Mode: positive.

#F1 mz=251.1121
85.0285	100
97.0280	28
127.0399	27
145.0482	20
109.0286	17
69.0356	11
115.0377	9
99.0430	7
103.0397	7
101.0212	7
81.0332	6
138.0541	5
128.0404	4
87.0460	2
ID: Ranked ion formulas (unconfirmed): C10H19O7+ (score 0.84, explains 77%); C11H15N4O3+ (score 0.12, explains 87%). The first would be C10H18O7 as [M+H]+. If C10H19O7+: fragments: 145.0482 C6H9O4+, 127.0399 C6H7O3+, 115.0377 C5H7O3+, 109.0286 C6H5O2+, 103.0397 C4H7O3+, 99.0430 C5H7O2+, 97.0280 C5H5O2+, 85.0285 C4H5O2+, 81.0332 C5H5O+. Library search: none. Elutes at 23 s.

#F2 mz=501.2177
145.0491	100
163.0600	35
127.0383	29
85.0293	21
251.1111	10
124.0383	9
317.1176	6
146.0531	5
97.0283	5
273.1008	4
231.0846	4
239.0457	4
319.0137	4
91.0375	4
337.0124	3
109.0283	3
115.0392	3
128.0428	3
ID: Ion formula probably C20H37O14+. Estimated probability 0.87. Elutes at 25 s.
Annotated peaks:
251.1111 C10H19O7+
231.0846 C10H15O6+
163.0600 C6H11O5+
145.0491 C6H9O4+
127.0383 C6H7O3+
97.0283 C5H5O2+
85.0293 C4H5O2+

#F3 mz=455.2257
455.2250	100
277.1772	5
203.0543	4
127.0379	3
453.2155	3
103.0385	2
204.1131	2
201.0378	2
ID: Likely formula C21H36O9 ([M+Na]+, ion C21H36NaO9+). Estimated probability 0.87. Elutes at 231 s.
Annotated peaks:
455.2250 C21H36NaO9+ (precursor)
203.0543 C8H11O6+
127.0379 C6H7O3+
103.0385 C4H7O3+

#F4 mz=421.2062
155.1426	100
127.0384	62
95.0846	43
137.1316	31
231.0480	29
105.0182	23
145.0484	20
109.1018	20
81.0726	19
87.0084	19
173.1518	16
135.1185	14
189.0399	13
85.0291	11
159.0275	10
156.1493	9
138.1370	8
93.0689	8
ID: Likely formula C19H32O10 ([M+H]+, ion C19H33O10+). Estimated probability 0.89. Elutes at 250 s.
Annotated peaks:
231.0480 C9H11O7+
189.0399 C7H9O6+
159.0275 C6H7O5+
155.1426 C10H19O+
145.0484 C6H9O4+
137.1316 C10H17+
127.0384 C6H7O3+
109.1018 C8H13+
105.0182 C3H5O4+
95.0846 C7H11+
93.0689 C7H9+
87.0084 C3H3O3+
85.0291 C4H5O2+

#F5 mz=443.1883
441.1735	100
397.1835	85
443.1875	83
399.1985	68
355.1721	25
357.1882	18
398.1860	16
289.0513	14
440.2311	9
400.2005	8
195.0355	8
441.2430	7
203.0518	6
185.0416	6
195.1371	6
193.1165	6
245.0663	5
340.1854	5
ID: Likely formula C19H32O10 ([M+Na]+, ion C19H32NaO10+). A better scan would help confirm this. Estimated probability 0.74. Elutes at 256 s.
Annotated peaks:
443.1875 C19H32NaO10+ (precursor)
399.1985 C18H32NaO8+ (loss of CO2)
397.1835 C18H30NaO8+ (loss of CH2O2)
357.1882 C16H30NaO7+ (loss of C3H2O3)
289.0513 C9H14NaO9+
245.0663 C10H13O7+
203.0518 C6H12NaO6+
195.1371 C12H19O2+
185.0416 C6H10NaO5+

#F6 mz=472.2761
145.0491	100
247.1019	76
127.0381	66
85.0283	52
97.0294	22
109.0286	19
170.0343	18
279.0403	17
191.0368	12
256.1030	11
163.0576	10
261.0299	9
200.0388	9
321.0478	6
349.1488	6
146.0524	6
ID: Likely formula C20H38O11 ([M+NH4]+, ion C20H42NO11+). Estimated probability 0.75. Elutes at 268 s.
Ranked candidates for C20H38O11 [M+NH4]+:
CCCCCCCCOC1OC(CO)C(OC2OC(CO)C(O)C(O)C2O)C(O)C1O 0.29
CCCCCCCCOCC1OC(OC2OC(CO)C(O)C(O)C2O)C(O)C(O)C1O 0.08
CCCCCCCCOC1OC(CO)C(O)C(O)C1OC1OC(CO)C(O)C(O)C1O 0.04
CC(C)(C)C(C)(C)COC1OC(CO)C(OC2OC(CO)C(O)C(O)C2O)C(O)C1O 0.03
something else 0.56
Annotated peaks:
256.1030 C8H18NO8+
200.0388 C4H10NO8+
145.0491 C6H9O4+
127.0381 C6H7O3+
109.0286 C6H5O2+
85.0283 C4H5O2+

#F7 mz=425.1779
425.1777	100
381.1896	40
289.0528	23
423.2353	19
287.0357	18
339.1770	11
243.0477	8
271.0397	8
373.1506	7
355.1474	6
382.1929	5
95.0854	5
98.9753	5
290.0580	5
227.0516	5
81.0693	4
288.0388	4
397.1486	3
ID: Likely formula C19H30O9 ([M+Na]+, ion C19H30NaO9+). Likely class: Prenol lipids. Estimated probability 0.77. Elutes at 324 s.
Ranked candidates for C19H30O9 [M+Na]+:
CC(C)=CCCC(C)=CCOC1OC(COC(=O)CC(=O)O)C(O)C(O)C1O 0.40
C=CC(C)(CCC=C(C)C)OC1OC(COC(=O)CC(=O)O)C(O)C(O)C1O 0.13
something else 0.47
Annotated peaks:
425.1777 C19H30NaO9+ (precursor)
397.1486 C17H26NaO9+ (loss of C2H4)
381.1896 C18H30NaO7+ (loss of CO2)
373.1506 C17H25O9+ (loss of C2H5Na)
339.1770 C16H28NaO6+ (loss of C3H2O3)
287.0357 C9H12NaO9+
227.0516 C8H12NaO6+
95.0854 C7H11+
81.0693 C6H9+

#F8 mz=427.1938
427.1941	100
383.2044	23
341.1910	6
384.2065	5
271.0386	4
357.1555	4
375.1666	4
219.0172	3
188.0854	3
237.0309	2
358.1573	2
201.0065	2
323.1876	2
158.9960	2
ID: Mass differences fit CO2 to 383.2044, C3H2O3 to 341.1910. Formula: undetermined. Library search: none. Elutes at 329 s.

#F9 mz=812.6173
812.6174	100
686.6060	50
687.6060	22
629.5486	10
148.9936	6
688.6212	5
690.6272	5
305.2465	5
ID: Likely formula C44H88NO8P ([M+Na]+, ion C44H88NNaO8P+). Another ion of the same compound would help confirm this. Estimated probability 0.71. Elutes at 563 s.
Annotated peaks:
812.6174 C44H88NNaO8P+ (precursor)
688.6212 C42H83NNaO4+
687.6060 C41H84O5P+
686.6060 C42H81NNaO4+

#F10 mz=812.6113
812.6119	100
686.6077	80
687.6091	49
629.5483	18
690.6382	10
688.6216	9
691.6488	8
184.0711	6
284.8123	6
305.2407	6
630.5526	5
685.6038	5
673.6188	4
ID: Ion formula probably C44H88NNaO8P+. Another ion of the same compound would help confirm this. Estimated probability 0.89. Elutes at 592 s.
Annotated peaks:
812.6119 C44H88NNaO8P+ (precursor)
690.6382 C42H85NNaO4+
688.6216 C42H83NNaO4+
686.6077 C42H81NNaO4+

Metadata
Source given for the study: food metagenome
Mass spectrometer: maXis
Run details: method: dilution 1x; material: asian pear, vons
Title: GFOP - subsets - Qemistree
Repository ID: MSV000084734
